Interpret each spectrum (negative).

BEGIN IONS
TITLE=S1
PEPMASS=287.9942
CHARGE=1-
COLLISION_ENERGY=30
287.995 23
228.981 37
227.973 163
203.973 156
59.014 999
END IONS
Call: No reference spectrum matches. Formula candidates: C8H8N3O5P2-, score 0.65; C6H11NO8PS-, score 0.17. The first would be C8H9N3O5P2 as [M-H]-. If C8H8N3O5P2-: main product ions: 227.973 C6H4N3O3P2-, 203.973 C4H4N3O3P2-, 59.014 C2H3O2-. Precursor loses C2H4O2 to 227.973. Retention time: 385 s.

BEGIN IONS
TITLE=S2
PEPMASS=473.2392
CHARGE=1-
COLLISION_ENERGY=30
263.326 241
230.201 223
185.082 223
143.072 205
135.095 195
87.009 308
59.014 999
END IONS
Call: Best ion formula, uncertain: C23H37O10-. This ion alone may not settle the call. Confidence 0.68. The spectrum may be mixed. Retention time: 386 s.
Peak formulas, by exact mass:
  59.014: C2H3O2-
  87.009: C3H3O3-
  143.072: C7H11O3-
  185.082: C9H13O4-

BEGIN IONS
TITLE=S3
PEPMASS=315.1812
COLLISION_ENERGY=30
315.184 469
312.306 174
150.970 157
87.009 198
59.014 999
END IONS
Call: Best ion formula, uncertain: C16H27O6-. Confidence 0.79. The spectrum may be mixed. Retention time: 384 s.
Peak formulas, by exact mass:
  59.014: C2H3O2-
  87.009: C3H3O3-
  315.184: precursor

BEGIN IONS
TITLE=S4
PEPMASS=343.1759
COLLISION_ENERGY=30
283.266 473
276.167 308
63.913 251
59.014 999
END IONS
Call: Best ion formula, uncertain: C17H27O7-. The spectrum may be mixed. Retention time: 386 s.

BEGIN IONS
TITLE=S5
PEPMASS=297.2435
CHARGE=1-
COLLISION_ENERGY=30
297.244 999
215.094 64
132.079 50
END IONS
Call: Best ion formula, uncertain: C18H33O3-. This scan alone may not settle the call. Retention time: 385 s.

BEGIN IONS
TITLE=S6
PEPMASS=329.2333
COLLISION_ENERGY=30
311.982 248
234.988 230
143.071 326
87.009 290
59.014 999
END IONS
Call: Best ion formula, uncertain: C18H33O5-. Confidence 0.85. The spectrum may be mixed. Retention time: 385 s.
Peak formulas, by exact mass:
  59.014: C2H3O2-
  87.009: C3H3O3-
  143.071: C7H11O3- (C11H22O2 lost)

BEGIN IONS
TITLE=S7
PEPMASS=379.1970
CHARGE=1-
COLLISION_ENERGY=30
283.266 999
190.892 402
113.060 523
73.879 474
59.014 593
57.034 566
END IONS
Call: Ion formula C17H31O9-; adduct and structure open. This ion alone may not settle the call. Some main peaks are unassigned, so the spectrum may be mixed. The spectrum may be mixed. Retention time: 386 s.

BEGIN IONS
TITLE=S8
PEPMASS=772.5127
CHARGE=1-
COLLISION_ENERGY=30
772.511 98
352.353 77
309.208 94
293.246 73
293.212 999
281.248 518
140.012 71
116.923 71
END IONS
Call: A weak lead: PS 35:2, C41H76NO10P, [M-H]-. Confidence 0.64. Retention time: 385 s.
Peak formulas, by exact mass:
  140.012: C2H7NO4P-
  281.248: C18H33O2-
  293.212: C18H29O3-
  309.208: C18H29O4-
  772.511: precursor

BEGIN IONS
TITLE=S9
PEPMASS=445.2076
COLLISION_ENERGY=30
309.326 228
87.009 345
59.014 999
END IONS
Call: Ion formula C21H33O10-; adduct and structure open. This scan alone may not settle the call. Confidence 0.94. The spectrum may be mixed. Retention time: 386 s.
Peak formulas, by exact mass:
  59.014: C2H3O2-
  87.009: C3H3O3-

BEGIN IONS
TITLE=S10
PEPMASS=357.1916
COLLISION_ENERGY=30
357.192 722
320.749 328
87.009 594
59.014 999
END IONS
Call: Best ion formula, uncertain: C18H29O7-. Confidence 0.89. The spectrum may be mixed. Retention time: 386 s.
Peak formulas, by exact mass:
  59.014: C2H3O2-
  87.009: C3H3O3-
  357.192: precursor

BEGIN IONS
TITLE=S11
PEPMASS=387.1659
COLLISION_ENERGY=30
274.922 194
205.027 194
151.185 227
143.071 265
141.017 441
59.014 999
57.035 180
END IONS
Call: Best ion formula, uncertain: C18H27O9-. Confidence 0.57. The spectrum may be mixed. Retention time: 386 s.
Peak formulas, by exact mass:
  57.035: C3H5O-
  59.014: C2H3O2-
  143.071: C7H11O3-

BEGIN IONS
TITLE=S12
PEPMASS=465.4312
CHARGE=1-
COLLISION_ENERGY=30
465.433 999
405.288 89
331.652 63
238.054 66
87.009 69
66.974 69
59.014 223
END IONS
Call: Best ion formula, uncertain: C30H57O3-. This scan alone may not settle the call. Confidence 0.73. The spectrum may be mixed. Retention time: 386 s.
Peak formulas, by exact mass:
  59.014: C2H3O2-
  87.009: C3H3O3-
  465.433: precursor

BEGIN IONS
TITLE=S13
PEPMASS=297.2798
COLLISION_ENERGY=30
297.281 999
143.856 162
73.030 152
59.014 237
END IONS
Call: Likely formula C19H38O2 ([M-H]-, ion C19H37O2-). Confidence 0.73. The spectrum may be mixed. Retention time: 385 s.
Peak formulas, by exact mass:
  59.014: C2H3O2-
  73.030: C3H5O2-
  297.281: precursor

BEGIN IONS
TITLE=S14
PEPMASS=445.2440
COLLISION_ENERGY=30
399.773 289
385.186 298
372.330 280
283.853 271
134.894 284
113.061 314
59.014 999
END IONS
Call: Best ion formula, uncertain: C22H37O9-. This scan alone may not settle the call. Confidence 0.74. The spectrum may be mixed. Retention time: 384 s.
Peak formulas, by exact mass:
  59.014: C2H3O2-
  113.061: C6H9O2-
  385.186: C19H29O8- (C3H8O lost)

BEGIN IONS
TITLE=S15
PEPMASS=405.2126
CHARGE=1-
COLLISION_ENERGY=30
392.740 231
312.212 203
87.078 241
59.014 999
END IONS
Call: Best ion formula, uncertain: C19H33O9-. Confidence 0.86. The spectrum may be mixed. Retention time: 384 s.
Peak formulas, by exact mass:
  59.014: C2H3O2-

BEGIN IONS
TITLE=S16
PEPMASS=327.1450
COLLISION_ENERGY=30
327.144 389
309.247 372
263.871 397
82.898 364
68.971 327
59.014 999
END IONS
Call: Ion formula C16H23O7-; adduct and structure open. This scan alone may not settle the call. The spectrum may be mixed. Retention time: 384 s.

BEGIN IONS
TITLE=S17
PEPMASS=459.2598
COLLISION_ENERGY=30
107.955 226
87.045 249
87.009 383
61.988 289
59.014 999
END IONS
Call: Best ion formula, uncertain: C23H39O9-. This scan alone may not settle the call. Confidence 0.83. The spectrum may be mixed. Retention time: 385 s.
Peak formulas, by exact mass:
  59.014: C2H3O2-
  87.009: C3H3O3-
  87.045: C4H7O2-

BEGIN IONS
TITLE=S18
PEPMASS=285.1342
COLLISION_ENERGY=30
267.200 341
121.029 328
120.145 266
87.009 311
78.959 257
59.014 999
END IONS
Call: Best ion formula, uncertain: C14H21O6-. Confidence 0.57. The spectrum may be mixed. Retention time: 384 s.
Peak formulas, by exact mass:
  59.014: C2H3O2-
  87.009: C3H3O3- (C11H18O3 lost)
  121.029: C7H5O2- (C7H16O4 lost)

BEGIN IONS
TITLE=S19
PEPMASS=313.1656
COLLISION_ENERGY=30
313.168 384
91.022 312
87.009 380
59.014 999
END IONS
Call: Ion formula C16H25O6-; adduct and structure open. This scan alone may not settle the call. Confidence 0.96. The spectrum may be mixed. Retention time: 386 s.
Peak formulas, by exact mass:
  59.014: C2H3O2-
  87.009: C3H3O3-
  313.168: precursor

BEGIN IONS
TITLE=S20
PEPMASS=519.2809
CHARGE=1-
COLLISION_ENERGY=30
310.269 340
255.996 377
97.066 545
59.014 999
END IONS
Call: Best ion formula, uncertain: C25H43O11-. This ion alone may not settle the call. Confidence 0.61. Retention time: 384 s.
Peak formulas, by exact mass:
  59.014: C2H3O2-
  97.066: C6H9O-

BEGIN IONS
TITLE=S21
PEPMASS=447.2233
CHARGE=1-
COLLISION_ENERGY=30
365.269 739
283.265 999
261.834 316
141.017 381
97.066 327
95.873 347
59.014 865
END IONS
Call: Best ion formula, uncertain: C21H35O10-. This scan alone may not settle the call. Confidence 0.88. The spectrum may be mixed. Retention time: 386 s.
Peak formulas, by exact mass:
  59.014: C2H3O2-
  97.066: C6H9O-

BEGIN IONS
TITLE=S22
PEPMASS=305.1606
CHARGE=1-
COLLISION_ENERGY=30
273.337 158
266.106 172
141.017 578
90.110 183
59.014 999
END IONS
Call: Best ion formula, uncertain: C14H25O7-. This scan alone may not settle the call. The spectrum may be mixed. Retention time: 385 s.

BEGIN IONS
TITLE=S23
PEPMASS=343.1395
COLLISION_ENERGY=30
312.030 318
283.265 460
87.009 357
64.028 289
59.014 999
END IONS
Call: Best ion formula, uncertain: C16H23O8-. Confidence 0.79. The spectrum may be mixed. Retention time: 385 s.
Peak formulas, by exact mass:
  59.014: C2H3O2-
  87.009: C3H3O3-

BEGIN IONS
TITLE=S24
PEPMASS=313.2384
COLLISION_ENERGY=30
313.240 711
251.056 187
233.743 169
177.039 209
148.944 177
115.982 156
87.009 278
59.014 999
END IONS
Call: Best ion formula, uncertain: C18H33O4-. Confidence 0.65. The spectrum may be mixed. Retention time: 384 s.
Peak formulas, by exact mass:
  59.014: C2H3O2-
  87.009: C3H3O3-
  313.240: precursor

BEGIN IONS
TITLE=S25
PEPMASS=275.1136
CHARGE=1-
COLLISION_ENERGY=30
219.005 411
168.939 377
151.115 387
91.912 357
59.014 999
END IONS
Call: Ion formula C12H19O7-; adduct and structure open. This scan alone may not settle the call. The spectrum may be mixed. Retention time: 385 s.

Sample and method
Acquired on: Thermo Orbitrap ID-X Tribrid
Sample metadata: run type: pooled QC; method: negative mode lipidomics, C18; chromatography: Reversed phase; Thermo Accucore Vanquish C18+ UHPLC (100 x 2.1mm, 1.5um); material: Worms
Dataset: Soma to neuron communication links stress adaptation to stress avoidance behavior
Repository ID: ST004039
